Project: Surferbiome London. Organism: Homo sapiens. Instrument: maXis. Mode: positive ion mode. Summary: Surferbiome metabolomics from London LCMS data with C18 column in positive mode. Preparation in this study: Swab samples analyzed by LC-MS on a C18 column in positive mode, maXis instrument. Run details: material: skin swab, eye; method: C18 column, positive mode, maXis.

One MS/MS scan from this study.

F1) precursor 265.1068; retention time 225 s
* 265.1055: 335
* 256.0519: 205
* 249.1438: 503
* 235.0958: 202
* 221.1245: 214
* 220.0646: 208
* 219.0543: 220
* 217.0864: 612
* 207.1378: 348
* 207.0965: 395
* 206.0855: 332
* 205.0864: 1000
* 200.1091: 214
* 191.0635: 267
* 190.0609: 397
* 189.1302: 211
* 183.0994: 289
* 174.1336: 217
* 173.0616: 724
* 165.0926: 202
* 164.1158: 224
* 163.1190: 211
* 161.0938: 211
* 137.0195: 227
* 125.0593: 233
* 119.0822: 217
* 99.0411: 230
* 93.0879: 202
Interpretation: Best ion formula, uncertain: C14H17O5+. Some main peaks are unassigned, so the spectrum may be mixed.
